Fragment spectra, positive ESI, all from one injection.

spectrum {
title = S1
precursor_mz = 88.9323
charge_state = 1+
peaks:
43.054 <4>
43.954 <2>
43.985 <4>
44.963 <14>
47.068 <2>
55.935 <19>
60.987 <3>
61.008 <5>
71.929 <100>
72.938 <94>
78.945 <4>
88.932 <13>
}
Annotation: Reads as inorganic or metal-containing ion.

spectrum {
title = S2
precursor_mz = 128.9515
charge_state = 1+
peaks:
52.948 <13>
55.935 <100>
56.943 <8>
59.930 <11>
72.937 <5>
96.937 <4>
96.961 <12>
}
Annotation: Reads as inorganic or metal-containing ion.

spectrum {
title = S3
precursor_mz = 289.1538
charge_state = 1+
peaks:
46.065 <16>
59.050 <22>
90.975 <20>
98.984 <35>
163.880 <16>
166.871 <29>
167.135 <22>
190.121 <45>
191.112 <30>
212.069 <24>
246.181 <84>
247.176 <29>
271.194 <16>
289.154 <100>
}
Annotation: By mass alone: 59.050 C3H7O+, 46.065 C2H8N+. No confident formula. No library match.

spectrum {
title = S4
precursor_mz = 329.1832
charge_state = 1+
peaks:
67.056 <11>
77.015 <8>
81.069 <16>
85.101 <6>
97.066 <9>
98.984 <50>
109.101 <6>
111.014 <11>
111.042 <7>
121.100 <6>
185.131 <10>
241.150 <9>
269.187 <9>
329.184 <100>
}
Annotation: By mass alone: 121.100 C9H13+, 109.101 C8H13+, 85.101 C6H13+, 81.069 C6H9+. No confident formula. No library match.

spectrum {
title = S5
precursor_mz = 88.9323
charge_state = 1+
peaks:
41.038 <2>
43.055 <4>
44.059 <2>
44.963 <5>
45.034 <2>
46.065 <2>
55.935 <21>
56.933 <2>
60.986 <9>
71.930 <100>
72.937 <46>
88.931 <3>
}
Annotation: Reads as inorganic or metal-containing ion.

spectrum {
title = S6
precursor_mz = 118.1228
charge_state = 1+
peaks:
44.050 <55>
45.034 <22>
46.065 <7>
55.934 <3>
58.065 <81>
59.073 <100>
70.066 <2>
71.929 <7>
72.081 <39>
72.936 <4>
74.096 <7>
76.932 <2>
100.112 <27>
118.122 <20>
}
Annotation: [M+H]+ of C6H15NO, probably N,N-Diethylethanolamine, CCN(CC)CCO. Class: Organonitrogen compounds.
Peak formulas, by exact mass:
  44.050 = C2H6N+ (loss of C4H10O)
  45.034 = C2H5O+ (loss of C4H11N)
  46.065 = C2H8N+ (loss of C4H8O)
  58.065 = C3H8N+ (loss of C3H8O)
  72.081 = C4H10N+ (loss of C2H6O)
  74.096 = C4H12N+ (loss of C2H4O)
  100.112 = C6H14N+ (loss of H2O)
  118.122 = C6H16NO+ precursor
Candidates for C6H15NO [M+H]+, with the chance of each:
  0.80 N,N-Diethylethanolamine, CCN(CC)CCO
  0.20 not listed

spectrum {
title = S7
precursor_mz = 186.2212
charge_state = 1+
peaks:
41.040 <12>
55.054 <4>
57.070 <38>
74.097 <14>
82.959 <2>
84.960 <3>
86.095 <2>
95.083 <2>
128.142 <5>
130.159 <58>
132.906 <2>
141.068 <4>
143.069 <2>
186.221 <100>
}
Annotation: Ion formula probably C12H28N+. The call may need more than this one scan.
Peak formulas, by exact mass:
  55.054 = C4H7+
  57.070 = C4H9+
  74.097 = C4H12N+
  130.159 = C8H20N+ (loss of C4H8)
  186.221 = C12H28N+ precursor

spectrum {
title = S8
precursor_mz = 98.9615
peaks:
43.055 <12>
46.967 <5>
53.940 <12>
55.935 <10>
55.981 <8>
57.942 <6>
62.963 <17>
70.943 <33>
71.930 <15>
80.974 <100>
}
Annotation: Reads as inorganic or metal-containing ion.

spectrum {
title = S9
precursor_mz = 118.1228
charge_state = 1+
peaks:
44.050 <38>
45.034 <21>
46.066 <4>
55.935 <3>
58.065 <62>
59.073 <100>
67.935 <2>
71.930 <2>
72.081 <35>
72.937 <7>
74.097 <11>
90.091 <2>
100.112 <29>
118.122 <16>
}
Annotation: [M+H]+ of C6H15NO, probably N,N-Diethylethanolamine, CCN(CC)CCO. Class: Organonitrogen compounds.
Peak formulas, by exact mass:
  44.050 = C2H6N+ (loss of C4H10O)
  45.034 = C2H5O+ (loss of C4H11N)
  46.066 = C2H8N+ (loss of C4H8O)
  58.065 = C3H8N+ (loss of C3H8O)
  72.081 = C4H10N+ (loss of C2H6O)
  74.097 = C4H12N+ (loss of C2H4O)
  100.112 = C6H14N+ (loss of H2O)
  118.122 = C6H16NO+ precursor
Candidates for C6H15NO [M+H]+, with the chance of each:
  0.80 N,N-Diethylethanolamine, CCN(CC)CCO
  0.20 not listed

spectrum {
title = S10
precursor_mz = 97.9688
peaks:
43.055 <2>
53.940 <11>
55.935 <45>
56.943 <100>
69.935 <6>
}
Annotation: Reads as inorganic or metal-containing ion.

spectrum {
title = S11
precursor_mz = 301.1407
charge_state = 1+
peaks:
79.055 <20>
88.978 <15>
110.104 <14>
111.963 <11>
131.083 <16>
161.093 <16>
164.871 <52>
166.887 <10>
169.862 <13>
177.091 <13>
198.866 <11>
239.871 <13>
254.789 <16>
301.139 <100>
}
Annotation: Ion formula probably C16H22NaO4+.

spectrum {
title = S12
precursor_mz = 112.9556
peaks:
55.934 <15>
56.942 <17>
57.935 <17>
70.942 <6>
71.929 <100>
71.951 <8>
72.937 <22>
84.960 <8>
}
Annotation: Reads as inorganic or metal-containing ion.

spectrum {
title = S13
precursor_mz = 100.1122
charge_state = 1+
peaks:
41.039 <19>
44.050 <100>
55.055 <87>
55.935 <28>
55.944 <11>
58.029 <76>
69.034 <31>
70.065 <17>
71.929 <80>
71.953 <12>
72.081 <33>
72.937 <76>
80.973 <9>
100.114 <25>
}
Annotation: Ion C6H14N+, likely [M+H]+ of C6H13N; structure open.

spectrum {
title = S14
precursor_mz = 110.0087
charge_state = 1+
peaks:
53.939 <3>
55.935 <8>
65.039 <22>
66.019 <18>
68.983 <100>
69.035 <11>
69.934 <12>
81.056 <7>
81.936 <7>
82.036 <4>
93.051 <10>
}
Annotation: Reads as inorganic or metal-containing ion.

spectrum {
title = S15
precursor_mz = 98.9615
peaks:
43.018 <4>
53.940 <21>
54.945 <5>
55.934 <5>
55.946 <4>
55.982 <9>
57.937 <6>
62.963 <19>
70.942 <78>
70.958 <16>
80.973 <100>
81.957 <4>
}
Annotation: Reads as inorganic or metal-containing ion.

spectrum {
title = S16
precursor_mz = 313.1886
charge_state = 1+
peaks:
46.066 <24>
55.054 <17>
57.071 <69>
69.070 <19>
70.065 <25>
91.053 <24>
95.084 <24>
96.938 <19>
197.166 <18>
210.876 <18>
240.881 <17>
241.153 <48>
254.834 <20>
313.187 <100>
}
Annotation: By mass alone: 70.065 C4H8N+, 69.070 C5H9+, 55.054 C4H7+, 46.066 C2H8N+. No confident formula. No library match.

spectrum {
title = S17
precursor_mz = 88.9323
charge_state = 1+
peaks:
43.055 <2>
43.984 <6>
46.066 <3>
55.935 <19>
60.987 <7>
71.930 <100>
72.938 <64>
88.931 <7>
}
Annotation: Reads as inorganic or metal-containing ion.

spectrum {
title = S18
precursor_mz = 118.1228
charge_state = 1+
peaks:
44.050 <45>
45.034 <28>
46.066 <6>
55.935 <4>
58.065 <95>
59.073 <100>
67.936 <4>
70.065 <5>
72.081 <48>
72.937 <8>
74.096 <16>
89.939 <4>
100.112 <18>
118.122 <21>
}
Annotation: [M+H]+ of C6H15NO, probably N,N-Diethylethanolamine, CCN(CC)CCO. Class: Organonitrogen compounds.
Peak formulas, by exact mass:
  44.050 = C2H6N+ (loss of C4H10O)
  45.034 = C2H5O+ (loss of C4H11N)
  46.066 = C2H8N+ (loss of C4H8O)
  58.065 = C3H8N+ (loss of C3H8O)
  70.065 = C4H8N+ (loss of C2H8O)
  72.081 = C4H10N+ (loss of C2H6O)
  74.096 = C4H12N+ (loss of C2H4O)
  100.112 = C6H14N+ (loss of H2O)
  118.122 = C6H16NO+ precursor
Candidates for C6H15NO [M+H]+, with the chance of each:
  0.80 N,N-Diethylethanolamine, CCN(CC)CCO
  0.20 not listed

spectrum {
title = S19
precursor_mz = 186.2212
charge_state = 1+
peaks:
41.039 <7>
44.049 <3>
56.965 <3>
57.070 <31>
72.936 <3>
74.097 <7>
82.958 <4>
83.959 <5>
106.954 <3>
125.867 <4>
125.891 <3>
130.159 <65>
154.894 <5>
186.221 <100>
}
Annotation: Ion formula probably C12H28N+. The call may need more than this one scan.
Peak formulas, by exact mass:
  41.039 = C3H5+
  44.049 = C2H6N+
  57.070 = C4H9+
  74.097 = C4H12N+
  130.159 = C8H20N+ (loss of C4H8)
  186.221 = C12H28N+ precursor

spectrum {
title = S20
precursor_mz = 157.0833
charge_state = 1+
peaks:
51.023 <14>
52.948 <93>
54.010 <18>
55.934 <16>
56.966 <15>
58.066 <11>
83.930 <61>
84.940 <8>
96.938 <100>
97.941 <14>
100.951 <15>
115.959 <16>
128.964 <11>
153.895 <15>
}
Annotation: Reads as inorganic or metal-containing ion.

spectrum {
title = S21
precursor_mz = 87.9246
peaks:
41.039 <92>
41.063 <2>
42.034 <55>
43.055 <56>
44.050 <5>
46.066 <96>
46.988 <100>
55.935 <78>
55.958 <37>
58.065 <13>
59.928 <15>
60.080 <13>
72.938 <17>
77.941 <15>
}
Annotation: Neutral losses: CO to 59.928. No confident formula. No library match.

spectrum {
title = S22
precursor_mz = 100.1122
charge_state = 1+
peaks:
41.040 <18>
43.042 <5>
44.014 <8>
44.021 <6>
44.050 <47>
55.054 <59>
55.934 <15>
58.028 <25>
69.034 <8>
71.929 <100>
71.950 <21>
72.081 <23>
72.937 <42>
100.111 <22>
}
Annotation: Ion C6H14N+, likely [M+H]+ of C6H13N; structure open. Much of the strong signal is not assigned to this ion.

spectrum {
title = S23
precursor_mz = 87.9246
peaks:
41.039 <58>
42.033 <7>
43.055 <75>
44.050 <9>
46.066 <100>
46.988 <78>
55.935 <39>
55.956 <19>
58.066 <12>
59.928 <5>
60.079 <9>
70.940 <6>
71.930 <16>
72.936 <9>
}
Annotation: No confident formula. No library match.

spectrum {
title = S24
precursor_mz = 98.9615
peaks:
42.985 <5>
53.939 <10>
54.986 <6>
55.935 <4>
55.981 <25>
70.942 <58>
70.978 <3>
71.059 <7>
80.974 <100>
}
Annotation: Reads as inorganic or metal-containing ion.

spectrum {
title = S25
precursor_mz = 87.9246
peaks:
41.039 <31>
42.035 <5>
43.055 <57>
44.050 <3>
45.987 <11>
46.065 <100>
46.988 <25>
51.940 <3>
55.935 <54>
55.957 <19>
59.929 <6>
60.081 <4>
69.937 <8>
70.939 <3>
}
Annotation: No confident formula. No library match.

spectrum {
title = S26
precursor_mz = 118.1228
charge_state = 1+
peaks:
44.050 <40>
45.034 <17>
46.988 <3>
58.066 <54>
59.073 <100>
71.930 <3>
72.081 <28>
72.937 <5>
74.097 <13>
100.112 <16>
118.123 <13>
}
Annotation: [M+H]+ of C6H15NO, probably N,N-Diethylethanolamine, CCN(CC)CCO. Class: Organonitrogen compounds.
Peak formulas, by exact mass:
  44.050 = C2H6N+ (loss of C4H10O)
  45.034 = C2H5O+ (loss of C4H11N)
  58.066 = C3H8N+ (loss of C3H8O)
  72.081 = C4H10N+ (loss of C2H6O)
  74.097 = C4H12N+ (loss of C2H4O)
  100.112 = C6H14N+ (loss of H2O)
  118.123 = C6H16NO+ precursor
Candidates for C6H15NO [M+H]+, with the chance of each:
  0.80 N,N-Diethylethanolamine, CCN(CC)CCO
  0.20 not listed

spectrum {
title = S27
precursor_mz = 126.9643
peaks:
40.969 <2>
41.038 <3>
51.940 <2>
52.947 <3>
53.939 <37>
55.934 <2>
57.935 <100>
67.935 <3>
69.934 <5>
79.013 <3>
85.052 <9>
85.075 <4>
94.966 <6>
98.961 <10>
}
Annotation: Reads as inorganic or metal-containing ion.

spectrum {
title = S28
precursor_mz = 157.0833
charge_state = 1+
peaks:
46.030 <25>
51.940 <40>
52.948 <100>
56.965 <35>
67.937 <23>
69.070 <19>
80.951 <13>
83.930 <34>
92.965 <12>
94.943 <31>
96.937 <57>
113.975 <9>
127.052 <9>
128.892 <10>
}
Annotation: Reads as inorganic or metal-containing ion.

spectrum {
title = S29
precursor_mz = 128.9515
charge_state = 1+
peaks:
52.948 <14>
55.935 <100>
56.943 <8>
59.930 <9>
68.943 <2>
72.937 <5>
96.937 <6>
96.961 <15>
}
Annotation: Reads as inorganic or metal-containing ion.

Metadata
Source: Homo sapiens
Acquired on: 6545 Q-TOF LC/MS
Study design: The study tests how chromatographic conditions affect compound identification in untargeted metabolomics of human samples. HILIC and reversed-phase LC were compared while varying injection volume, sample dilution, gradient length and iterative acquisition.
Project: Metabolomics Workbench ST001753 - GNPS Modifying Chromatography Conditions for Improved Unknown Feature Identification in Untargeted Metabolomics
